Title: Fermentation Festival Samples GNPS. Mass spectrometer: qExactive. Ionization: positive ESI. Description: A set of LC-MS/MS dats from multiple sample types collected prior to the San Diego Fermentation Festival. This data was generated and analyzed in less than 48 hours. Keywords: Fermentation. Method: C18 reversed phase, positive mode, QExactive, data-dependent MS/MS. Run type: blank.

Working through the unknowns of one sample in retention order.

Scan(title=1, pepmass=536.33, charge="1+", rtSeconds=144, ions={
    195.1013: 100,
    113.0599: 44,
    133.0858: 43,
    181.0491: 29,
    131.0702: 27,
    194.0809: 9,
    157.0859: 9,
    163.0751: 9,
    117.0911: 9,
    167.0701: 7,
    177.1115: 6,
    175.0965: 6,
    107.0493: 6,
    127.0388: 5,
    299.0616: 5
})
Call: By mass alone: 157.0859 C8H13O3+, 133.0858 C6H13O3+, 131.0702 C6H11O3+, 117.0911 C6H13O2+, 113.0599 C6H9O2+, 107.0493 C7H7O+. Commonly read as 133.0858 (polyethylene glycol unit), though other structures fit.

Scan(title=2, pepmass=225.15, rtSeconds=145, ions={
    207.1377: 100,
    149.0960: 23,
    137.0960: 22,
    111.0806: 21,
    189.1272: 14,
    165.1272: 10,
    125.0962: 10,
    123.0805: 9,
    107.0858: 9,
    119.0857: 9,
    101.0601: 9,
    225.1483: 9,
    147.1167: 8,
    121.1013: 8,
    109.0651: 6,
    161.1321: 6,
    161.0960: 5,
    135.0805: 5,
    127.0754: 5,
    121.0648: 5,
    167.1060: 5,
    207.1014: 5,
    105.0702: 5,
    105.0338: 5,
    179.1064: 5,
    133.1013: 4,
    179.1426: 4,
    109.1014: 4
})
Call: By mass alone: 161.1321 C12H17+, 149.0960 C10H13O+, 147.1167 C11H15+, 137.0960 C9H13O+, 135.0805 C9H11O+, 127.0754 C7H11O2+, 125.0962 C8H13O+, 123.0805 C8H11O+, 119.0857 C9H11+, 111.0806 C7H11O+, 109.0651 C7H9O+, 107.0858 C8H11+, 101.0601 C5H9O2+.

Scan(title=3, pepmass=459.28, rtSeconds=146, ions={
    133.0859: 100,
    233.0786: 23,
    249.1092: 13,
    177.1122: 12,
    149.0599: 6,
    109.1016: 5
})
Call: By mass alone: 133.0859 C6H13O3+, 109.1016 C8H13+. Commonly read as 133.0859 (polyethylene glycol unit), though other structures fit.

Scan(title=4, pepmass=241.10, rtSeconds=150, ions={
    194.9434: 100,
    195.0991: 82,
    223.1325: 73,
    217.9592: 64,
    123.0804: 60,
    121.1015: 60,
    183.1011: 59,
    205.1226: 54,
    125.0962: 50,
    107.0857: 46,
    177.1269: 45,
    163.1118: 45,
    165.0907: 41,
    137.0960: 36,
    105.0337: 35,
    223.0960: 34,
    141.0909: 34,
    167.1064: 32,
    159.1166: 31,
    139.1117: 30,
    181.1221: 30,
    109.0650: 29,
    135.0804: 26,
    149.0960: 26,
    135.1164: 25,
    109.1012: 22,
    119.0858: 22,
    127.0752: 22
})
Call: By mass alone: 163.1118 C11H15O+, 159.1166 C12H15+, 149.0960 C10H13O+, 141.0909 C8H13O2+, 139.1117 C9H15O+, 137.0960 C9H13O+, 135.1164 C10H15+, 135.0804 C9H11O+, 125.0962 C8H13O+, 123.0804 C8H11O+, 119.0858 C9H11+, 109.1012 C8H13+, 109.0650 C7H9O+, 107.0857 C8H11+.

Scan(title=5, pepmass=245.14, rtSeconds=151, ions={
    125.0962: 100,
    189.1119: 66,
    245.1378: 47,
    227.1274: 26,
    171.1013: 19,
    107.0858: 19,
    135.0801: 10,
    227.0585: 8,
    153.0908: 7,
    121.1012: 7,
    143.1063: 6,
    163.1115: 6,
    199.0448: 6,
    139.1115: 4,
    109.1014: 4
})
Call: By mass alone: 125.0962 C8H13O+, 107.0858 C8H11+.

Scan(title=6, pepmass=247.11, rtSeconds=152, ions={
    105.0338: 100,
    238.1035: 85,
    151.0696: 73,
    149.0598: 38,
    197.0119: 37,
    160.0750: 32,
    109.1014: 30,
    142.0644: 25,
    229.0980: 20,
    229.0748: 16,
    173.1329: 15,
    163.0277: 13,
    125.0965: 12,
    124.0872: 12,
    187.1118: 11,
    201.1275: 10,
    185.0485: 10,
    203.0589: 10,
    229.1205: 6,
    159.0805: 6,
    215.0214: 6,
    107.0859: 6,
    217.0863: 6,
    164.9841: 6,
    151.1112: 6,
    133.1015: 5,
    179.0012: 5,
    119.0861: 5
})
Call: By mass alone: 133.1015 C10H13+, 125.0965 C8H13O+, 119.0861 C9H11+, 109.1014 C8H13+, 107.0859 C8H11+.

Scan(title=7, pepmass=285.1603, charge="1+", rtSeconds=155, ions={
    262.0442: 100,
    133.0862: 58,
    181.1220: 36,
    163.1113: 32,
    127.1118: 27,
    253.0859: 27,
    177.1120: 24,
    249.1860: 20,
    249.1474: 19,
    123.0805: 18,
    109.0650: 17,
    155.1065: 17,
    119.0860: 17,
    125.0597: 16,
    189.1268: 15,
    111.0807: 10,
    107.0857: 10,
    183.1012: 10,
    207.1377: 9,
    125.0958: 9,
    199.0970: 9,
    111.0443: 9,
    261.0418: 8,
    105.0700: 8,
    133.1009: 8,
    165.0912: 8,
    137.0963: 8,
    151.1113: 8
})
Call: By mass alone: 137.0963 C9H13O+, 133.1009 C10H13+, 127.1118 C8H15O+, 125.0597 C7H9O2+, 123.0805 C8H11O+, 119.0860 C9H11+, 111.0807 C7H11O+, 111.0443 C6H7O2+, 109.0650 C7H9O+, 107.0857 C8H11+, 105.0700 C8H9+.

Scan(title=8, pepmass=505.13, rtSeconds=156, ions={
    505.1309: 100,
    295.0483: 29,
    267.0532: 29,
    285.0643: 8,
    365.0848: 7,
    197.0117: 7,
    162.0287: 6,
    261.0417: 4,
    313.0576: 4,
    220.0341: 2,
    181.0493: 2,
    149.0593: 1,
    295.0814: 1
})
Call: No confident match or formula.

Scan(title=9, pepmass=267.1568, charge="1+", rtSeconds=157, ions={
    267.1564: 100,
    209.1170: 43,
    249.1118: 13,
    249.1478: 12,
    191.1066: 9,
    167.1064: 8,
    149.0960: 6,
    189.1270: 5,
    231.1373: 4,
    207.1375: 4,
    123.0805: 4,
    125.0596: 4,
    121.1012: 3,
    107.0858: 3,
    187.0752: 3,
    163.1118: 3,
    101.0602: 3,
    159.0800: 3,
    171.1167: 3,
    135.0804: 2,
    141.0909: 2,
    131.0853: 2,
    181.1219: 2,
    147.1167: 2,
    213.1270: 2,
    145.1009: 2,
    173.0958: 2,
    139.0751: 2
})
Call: By mass alone: 101.0602 C5H9O2+.

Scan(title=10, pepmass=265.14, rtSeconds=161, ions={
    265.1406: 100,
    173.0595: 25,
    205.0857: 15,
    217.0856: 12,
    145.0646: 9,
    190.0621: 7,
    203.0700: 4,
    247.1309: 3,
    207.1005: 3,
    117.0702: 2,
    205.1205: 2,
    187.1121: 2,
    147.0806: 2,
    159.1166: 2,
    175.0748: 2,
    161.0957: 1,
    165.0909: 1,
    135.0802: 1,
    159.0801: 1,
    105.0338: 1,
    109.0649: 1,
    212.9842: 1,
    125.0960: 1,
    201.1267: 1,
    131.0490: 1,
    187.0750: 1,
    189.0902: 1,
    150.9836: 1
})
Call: No annotation.

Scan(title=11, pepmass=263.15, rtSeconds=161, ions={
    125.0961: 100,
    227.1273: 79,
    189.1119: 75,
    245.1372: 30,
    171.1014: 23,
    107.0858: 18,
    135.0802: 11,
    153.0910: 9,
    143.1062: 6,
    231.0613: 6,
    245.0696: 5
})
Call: By mass alone: 125.0961 C8H13O+.

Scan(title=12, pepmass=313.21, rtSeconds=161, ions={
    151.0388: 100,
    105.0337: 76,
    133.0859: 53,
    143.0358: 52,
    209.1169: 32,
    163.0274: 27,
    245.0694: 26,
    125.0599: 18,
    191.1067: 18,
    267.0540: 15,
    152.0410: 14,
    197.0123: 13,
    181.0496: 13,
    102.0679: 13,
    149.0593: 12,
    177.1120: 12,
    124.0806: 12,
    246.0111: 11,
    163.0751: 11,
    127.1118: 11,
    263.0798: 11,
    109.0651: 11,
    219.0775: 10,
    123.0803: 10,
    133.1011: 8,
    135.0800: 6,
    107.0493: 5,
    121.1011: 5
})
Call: By mass alone: 133.0859 C6H13O3+, 127.1118 C8H15O+, 109.0651 C7H9O+, 107.0493 C7H7O+. Commonly read as 133.0859 (polyethylene glycol unit), though other structures fit.

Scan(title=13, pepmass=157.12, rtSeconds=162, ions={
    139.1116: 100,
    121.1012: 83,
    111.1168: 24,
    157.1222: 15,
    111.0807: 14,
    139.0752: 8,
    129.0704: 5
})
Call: By mass alone: 111.0807 C7H11O+.

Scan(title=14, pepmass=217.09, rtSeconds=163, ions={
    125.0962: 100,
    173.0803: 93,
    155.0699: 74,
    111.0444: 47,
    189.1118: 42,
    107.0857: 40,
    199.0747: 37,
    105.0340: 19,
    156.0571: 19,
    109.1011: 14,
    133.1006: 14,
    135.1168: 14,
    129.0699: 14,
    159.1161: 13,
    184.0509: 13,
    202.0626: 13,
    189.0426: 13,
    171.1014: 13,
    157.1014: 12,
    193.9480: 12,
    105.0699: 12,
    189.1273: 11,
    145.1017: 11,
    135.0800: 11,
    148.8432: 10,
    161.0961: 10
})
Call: By mass alone: 135.1168 C10H15+, 125.0962 C8H13O+, 111.0444 C6H7O2+, 109.1011 C8H13+, 107.0857 C8H11+.

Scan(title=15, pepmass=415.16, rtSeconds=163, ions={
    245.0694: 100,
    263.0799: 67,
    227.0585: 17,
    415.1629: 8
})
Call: Not annotated.

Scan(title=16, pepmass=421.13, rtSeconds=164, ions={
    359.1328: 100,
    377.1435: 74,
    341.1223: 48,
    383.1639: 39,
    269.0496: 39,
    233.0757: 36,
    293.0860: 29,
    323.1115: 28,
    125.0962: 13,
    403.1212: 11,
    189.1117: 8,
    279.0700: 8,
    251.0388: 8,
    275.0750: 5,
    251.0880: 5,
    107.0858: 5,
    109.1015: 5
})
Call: By mass alone: 125.0962 C8H13O+, 107.0858 C8H11+.

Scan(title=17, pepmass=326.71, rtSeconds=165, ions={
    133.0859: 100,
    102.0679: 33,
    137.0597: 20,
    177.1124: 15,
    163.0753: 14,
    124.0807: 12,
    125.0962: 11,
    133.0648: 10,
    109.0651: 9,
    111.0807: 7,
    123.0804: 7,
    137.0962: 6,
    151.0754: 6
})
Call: By mass alone: 125.0962 C8H13O+, 123.0804 C8H11O+, 111.0807 C7H11O+, 109.0651 C7H9O+.

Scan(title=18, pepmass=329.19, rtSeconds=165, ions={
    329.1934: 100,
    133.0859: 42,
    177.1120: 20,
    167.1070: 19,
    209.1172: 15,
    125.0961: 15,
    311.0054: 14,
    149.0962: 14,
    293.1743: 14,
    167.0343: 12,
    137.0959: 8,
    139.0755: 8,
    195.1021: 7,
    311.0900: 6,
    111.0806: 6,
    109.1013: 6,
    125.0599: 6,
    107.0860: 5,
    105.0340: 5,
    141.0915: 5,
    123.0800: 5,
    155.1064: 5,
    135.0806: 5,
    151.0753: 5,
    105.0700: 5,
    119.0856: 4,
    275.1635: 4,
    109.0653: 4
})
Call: By mass alone: 149.0962 C10H13O+, 141.0915 C8H13O2+, 135.0806 C9H11O+, 133.0859 C6H13O3+, 125.0961 C8H13O+, 125.0599 C7H9O2+, 119.0856 C9H11+, 111.0806 C7H11O+, 109.1013 C8H13+, 109.0653 C7H9O+, 107.0860 C8H11+, 105.0700 C8H9+. Commonly read as 133.0859 (polyethylene glycol unit), though other structures fit.

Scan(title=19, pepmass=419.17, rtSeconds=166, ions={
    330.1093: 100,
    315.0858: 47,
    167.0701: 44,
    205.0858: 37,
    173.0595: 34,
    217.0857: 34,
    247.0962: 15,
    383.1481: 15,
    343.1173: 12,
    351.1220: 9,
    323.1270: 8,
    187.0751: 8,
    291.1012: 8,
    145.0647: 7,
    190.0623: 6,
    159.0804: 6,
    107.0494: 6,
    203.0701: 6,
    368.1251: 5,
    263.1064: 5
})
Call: By mass alone: 107.0494 C7H7O+. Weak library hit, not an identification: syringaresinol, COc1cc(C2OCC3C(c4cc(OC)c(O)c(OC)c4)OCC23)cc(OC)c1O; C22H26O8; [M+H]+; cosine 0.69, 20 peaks.
